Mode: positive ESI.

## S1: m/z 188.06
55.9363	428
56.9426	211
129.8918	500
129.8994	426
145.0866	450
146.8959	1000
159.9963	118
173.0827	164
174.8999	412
Likely inorganic or metal-containing ion. A better scan would help confirm this. Retention time: 539 s.

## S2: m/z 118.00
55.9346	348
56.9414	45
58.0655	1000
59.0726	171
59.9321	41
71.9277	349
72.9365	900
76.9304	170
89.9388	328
Likely inorganic or metal-containing ion. Retention time: 540 s.

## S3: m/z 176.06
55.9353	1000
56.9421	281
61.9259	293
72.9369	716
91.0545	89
Likely inorganic or metal-containing ion. A better scan would help confirm this. Retention time: 539 s.

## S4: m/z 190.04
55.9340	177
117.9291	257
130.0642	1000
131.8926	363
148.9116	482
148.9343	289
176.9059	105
Likely inorganic or metal-containing ion. A better scan would help confirm this. Retention time: 539 s.

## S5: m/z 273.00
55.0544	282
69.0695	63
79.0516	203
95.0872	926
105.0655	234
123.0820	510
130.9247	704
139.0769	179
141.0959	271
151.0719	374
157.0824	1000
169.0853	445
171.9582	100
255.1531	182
Likely inorganic or metal-containing ion. A better scan would help confirm this. Retention time: 539 s.

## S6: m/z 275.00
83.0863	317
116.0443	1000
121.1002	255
Likely inorganic or metal-containing ion. A better scan would help confirm this. Retention time: 539 s.

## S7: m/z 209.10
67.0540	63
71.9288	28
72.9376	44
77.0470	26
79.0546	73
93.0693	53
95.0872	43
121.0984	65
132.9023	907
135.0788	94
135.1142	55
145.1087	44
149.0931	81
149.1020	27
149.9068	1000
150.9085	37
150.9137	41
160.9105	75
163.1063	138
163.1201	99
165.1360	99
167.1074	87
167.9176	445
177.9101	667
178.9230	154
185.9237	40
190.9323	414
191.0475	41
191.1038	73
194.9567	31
Likely inorganic or metal-containing ion. Retention time: 541 s.

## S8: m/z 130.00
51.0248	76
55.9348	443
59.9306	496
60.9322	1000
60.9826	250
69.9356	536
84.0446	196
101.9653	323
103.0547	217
Likely inorganic or metal-containing ion. A better scan would help confirm this. Retention time: 541 s.

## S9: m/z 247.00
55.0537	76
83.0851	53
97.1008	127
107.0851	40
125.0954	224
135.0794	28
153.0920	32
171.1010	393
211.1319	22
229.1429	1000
Fragments with one fitting formula: 55.0537 C4H7+. Retention time: 538 s.

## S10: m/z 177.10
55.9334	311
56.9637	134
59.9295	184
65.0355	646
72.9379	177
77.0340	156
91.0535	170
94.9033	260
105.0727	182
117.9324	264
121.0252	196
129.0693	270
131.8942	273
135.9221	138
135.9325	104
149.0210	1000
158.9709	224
Likely inorganic or metal-containing ion. A better scan would help confirm this. Retention time: 540 s.

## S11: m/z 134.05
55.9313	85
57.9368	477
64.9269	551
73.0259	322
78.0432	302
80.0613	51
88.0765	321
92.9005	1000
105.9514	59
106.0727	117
Likely inorganic or metal-containing ion. A better scan would help confirm this. Retention time: 539 s.

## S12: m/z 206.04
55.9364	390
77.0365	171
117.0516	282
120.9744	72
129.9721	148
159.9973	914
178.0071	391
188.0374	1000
Likely inorganic or metal-containing ion. A better scan would help confirm this. Retention time: 539 s.

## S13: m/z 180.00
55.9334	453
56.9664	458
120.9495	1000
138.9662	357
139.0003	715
Likely inorganic or metal-containing ion. A better scan would help confirm this. Retention time: 541 s.

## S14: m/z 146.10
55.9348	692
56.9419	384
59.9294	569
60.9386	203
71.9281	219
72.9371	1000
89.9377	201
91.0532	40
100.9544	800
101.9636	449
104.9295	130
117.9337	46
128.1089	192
Likely inorganic or metal-containing ion. Retention time: 540 s.

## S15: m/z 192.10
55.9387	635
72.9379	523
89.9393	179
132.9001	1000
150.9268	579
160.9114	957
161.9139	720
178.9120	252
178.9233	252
Likely inorganic or metal-containing ion. A better scan would help confirm this. Retention time: 540 s.

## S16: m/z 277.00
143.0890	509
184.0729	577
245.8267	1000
Likely inorganic or metal-containing ion. A better scan would help confirm this. Retention time: 540 s.

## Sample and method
Source: Mus musculus
Acquired on: ABI Sciex 5600 TripleTOF
Genotype: Ahr heterozygous (Ahr+/-)
Treatment: none (chow diet)
Material: serum
Run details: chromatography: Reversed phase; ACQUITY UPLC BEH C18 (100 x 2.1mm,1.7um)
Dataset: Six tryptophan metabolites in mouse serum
